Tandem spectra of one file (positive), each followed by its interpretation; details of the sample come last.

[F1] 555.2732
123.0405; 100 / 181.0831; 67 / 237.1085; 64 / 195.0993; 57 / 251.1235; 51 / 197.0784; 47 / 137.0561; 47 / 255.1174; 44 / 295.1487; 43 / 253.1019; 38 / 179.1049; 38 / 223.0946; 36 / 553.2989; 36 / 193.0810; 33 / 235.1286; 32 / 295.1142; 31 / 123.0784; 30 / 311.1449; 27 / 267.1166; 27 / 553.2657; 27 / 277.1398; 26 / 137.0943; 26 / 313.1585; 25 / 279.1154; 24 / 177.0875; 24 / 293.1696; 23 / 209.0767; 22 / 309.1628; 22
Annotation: No annotation. Retention 8.6 min.

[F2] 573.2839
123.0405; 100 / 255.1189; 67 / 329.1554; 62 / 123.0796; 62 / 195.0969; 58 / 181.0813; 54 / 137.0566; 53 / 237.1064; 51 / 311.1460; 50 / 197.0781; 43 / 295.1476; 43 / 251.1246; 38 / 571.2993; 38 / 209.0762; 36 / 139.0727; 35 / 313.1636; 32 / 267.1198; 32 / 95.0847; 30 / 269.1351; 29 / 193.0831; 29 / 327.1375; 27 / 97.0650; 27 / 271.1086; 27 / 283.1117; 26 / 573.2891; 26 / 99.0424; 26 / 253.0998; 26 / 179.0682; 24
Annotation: Low-mass fragments fit 97.0650 C6H9O+, 95.0847 C7H11+. Retention 8.8 min.

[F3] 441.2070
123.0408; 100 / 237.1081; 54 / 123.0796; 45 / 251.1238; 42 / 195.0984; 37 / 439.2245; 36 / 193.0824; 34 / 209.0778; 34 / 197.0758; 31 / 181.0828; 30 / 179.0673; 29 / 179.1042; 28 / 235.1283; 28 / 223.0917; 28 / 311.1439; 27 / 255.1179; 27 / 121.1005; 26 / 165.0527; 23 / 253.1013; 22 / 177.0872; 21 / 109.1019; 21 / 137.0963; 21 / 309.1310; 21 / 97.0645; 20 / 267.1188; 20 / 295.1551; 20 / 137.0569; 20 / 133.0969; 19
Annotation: Low-mass fragments fit 137.0963 C9H13O+, 133.0969 C5H13N2O2+, 121.1005 C9H13+, 109.1019 C8H13+. Retention 8.9 min.

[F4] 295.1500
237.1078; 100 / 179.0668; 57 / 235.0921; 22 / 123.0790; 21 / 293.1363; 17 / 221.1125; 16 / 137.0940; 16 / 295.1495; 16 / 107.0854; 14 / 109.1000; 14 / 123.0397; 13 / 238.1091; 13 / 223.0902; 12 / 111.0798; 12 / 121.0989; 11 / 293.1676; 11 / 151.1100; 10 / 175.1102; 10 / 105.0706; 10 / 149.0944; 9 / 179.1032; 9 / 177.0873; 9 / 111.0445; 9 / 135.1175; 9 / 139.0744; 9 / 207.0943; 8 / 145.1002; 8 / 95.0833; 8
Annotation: Ion formula probably C12H19N6O3+. This spectrum alone may not be enough to confirm it. Retention 9.0 min.

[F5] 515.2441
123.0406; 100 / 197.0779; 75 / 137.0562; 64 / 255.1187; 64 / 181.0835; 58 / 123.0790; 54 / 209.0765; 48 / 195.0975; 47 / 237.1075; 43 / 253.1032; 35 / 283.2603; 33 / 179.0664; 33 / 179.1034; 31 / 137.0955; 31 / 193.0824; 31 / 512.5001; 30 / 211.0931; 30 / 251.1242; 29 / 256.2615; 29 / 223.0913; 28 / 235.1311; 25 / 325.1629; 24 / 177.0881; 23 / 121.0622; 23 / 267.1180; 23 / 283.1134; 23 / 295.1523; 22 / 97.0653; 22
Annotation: Ion formula probably C21H35N6O9+. This spectrum alone may not be enough to confirm it. Retention 9.1 min.
Peaks: 97.0653 = C6H9O+; 137.0955 = C9H13O+; 177.0881 = C7H9N6+; 179.0664 = C5H11N2O5+; 181.0835 = C6H9N6O+; 195.0975 = C6H15N2O5+; 197.0779 = C6H9N6O2+; 237.1075 = C8H17N2O6+; 283.2603 = C14H31N6+

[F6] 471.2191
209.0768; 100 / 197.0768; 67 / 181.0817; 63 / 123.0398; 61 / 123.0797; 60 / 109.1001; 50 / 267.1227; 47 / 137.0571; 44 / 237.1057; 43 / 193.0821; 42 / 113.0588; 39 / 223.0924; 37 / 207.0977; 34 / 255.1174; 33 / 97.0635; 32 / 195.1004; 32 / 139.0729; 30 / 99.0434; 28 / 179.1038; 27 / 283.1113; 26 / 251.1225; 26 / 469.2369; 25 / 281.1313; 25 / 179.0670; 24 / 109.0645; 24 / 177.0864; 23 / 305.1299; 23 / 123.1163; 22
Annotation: Low-mass fragments fit 123.1163 C9H15+. Retention 9.1 min.

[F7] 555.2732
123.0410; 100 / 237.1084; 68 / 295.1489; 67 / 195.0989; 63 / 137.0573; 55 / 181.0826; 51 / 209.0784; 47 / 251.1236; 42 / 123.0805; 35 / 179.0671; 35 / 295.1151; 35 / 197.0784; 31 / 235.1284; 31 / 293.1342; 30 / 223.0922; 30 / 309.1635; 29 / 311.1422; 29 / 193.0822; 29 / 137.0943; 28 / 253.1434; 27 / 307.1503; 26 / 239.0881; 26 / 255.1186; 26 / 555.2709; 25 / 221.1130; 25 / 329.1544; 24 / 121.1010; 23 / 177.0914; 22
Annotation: Low-mass fragments fit 121.1010 C9H13+. Retention 9.2 min.

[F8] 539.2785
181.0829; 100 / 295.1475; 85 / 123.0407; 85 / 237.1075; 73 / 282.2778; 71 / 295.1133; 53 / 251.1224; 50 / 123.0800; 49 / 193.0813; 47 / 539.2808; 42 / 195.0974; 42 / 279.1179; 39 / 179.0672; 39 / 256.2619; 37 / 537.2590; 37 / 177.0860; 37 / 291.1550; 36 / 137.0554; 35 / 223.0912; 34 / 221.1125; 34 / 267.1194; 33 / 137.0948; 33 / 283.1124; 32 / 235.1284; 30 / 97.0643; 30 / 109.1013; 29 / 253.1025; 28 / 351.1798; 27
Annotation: Low-mass fragments fit 109.1013 C8H13+. Retention 9.3 min.

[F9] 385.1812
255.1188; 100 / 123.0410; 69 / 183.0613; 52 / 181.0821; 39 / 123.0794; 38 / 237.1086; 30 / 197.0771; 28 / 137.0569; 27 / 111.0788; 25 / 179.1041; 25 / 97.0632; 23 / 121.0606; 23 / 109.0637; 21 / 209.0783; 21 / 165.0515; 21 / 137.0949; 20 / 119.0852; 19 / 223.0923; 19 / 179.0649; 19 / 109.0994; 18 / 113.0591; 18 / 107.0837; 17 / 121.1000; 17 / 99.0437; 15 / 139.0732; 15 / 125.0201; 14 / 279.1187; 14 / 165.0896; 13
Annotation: Low-mass fragments fit 119.0852 C9H11+. Retention 9.3 min.

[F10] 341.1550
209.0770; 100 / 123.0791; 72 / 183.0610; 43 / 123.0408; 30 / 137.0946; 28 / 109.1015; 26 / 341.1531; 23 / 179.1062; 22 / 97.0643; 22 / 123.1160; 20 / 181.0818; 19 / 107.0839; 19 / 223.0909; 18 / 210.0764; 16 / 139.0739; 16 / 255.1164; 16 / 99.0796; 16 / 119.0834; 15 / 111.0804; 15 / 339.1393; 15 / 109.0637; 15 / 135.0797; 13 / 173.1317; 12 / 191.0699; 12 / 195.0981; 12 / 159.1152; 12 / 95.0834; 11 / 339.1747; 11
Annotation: Ion formula probably C15H26NaO7+. A better scan would help confirm this. Retention 9.3 min.

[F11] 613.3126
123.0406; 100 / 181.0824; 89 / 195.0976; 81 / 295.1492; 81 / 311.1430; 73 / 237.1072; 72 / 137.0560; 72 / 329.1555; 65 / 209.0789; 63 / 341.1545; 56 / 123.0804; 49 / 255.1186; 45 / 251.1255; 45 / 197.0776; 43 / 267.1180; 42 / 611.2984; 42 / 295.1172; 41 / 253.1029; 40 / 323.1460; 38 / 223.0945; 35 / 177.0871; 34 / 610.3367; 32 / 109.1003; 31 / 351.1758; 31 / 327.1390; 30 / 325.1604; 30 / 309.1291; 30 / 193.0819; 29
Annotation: Low-mass fragments fit 109.1003 C8H13+. Retention 9.4 min.

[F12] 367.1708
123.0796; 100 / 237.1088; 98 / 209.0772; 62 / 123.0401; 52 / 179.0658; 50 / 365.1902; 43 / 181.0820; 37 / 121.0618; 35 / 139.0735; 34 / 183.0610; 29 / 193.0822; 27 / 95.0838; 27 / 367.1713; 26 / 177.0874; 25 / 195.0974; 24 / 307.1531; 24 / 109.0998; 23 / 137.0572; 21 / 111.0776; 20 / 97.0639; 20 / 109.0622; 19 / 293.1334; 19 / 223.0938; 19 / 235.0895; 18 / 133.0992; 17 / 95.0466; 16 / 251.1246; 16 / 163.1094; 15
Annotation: No confident match or formula. Retention 9.4 min.

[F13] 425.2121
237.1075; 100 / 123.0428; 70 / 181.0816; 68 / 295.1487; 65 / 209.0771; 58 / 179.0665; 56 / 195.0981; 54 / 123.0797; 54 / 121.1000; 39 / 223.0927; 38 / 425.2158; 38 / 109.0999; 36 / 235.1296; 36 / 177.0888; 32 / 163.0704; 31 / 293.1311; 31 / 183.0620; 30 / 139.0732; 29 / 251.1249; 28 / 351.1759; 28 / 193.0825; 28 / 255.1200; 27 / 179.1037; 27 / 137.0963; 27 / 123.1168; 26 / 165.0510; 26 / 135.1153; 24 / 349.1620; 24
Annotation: Likely formula C20H34O8 ([M+Na]+, ion C20H34NaO8+). Retention 9.4 min.
Peaks: 123.1168 = C9H15+; 137.0963 = C9H13O+; 139.0732 = C6H12NaO2+; 177.0888 = C9H14NaO2+; 179.1037 = C9H16NaO2+; 183.0620 = C7H12NaO4+; 193.0825 = C9H14NaO3+; 195.0981 = C9H16NaO3+; 223.0927 = C10H16NaO4+; 235.1296 = C12H20NaO3+; 251.1249 = C12H20NaO4+; 255.1200 = C11H20NaO5+; 349.1620 = C17H26NaO6+; 351.1759 = C17H28NaO6+; 425.2158 = precursor

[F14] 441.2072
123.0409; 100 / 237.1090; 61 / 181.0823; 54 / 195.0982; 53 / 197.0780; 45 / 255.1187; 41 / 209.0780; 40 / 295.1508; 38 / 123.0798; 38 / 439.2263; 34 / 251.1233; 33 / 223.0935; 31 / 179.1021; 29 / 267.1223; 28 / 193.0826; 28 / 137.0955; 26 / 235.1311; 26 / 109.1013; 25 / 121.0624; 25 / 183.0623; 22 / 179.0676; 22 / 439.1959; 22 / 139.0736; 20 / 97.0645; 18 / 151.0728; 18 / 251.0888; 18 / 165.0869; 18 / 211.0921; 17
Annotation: Ion formula probably C20H34NaO9+. A better scan would help confirm this. Retention 9.4 min.
Peaks: 97.0645 = C6H9O+; 109.1013 = C8H13+; 121.0624 = C6H10NaO+; 137.0955 = C9H13O+; 139.0736 = C6H12NaO2+; 151.0728 = C7H12NaO2+; 179.0676 = C8H12NaO3+; 183.0623 = C7H12NaO4+; 193.0826 = C9H14NaO3+; 195.0982 = C9H16NaO3+; 197.0780 = C8H14NaO4+; 223.0935 = C10H16NaO4+; 235.1311 = C12H20NaO3+; 237.1090 = C11H18NaO4+; 251.0888 = C11H16NaO5+; 267.1223 = C14H19O5+; 295.1508 = C14H24NaO5+

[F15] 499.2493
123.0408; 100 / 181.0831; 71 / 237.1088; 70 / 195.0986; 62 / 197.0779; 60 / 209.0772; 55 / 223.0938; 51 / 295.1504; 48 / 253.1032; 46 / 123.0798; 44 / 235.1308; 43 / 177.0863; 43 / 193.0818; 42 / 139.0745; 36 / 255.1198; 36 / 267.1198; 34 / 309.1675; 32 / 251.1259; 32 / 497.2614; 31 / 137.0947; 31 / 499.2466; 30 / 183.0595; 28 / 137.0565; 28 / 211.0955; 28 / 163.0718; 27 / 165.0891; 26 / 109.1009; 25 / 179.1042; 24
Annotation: Low-mass fragments fit 109.1009 C8H13+. Retention 9.5 min.

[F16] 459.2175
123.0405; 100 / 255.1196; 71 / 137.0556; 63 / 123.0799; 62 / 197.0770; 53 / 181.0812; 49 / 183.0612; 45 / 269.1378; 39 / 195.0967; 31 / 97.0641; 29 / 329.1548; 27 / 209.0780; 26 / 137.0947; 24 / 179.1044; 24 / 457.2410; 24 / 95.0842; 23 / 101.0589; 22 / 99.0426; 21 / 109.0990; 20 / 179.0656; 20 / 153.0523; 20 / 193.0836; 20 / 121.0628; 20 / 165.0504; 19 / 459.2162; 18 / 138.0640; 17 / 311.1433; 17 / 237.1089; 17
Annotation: Probably not a sample metabolite as such: magnesium adduct ion, MgC16H38N3O8Cl+. Retention 9.6 min.

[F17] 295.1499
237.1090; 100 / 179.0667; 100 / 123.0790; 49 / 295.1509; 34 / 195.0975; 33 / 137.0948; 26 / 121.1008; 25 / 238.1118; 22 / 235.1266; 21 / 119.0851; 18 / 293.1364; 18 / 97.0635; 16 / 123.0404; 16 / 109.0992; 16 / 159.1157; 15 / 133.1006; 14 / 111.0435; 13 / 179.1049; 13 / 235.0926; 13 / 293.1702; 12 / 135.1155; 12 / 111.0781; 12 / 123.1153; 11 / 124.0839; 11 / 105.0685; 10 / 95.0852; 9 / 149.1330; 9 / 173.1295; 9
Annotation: Low-mass fragments fit 149.1330 C11H17+, 133.1006 C10H13+, 121.1008 C9H13+, 119.0851 C9H11+, 95.0852 C7H11+. Retention 9.6 min.

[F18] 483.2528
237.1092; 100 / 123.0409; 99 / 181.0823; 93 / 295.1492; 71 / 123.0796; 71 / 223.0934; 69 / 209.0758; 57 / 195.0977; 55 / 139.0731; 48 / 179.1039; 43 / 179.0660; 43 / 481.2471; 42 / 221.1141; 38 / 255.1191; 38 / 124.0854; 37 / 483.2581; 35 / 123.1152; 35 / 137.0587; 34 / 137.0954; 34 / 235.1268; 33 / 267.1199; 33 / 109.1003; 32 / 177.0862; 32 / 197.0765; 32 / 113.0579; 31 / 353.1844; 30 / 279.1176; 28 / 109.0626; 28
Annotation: Low-mass fragments fit 109.1003 C8H13+. Retention 9.6 min.

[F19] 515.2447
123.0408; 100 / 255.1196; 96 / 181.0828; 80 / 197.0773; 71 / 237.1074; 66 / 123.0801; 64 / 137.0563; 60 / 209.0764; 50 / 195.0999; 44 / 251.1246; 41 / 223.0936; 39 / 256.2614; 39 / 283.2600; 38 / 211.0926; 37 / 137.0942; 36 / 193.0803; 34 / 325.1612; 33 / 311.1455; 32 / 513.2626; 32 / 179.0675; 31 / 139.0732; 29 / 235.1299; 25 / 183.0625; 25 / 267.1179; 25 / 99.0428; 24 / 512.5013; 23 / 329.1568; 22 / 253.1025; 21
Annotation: Not annotated. Retention 9.6 min.

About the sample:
Species: Homo sapiens
Acquired on: maXis
Study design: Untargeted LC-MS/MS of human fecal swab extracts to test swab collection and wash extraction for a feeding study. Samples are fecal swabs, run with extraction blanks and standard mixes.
Sample: method: C18 RP-UHPLC, positive ESI, Bruker maXis Impact HD; extract: 90% ethanol, resuspended in 50% methanol; material: feces (swab extract)
Dataset: feeding study
Repository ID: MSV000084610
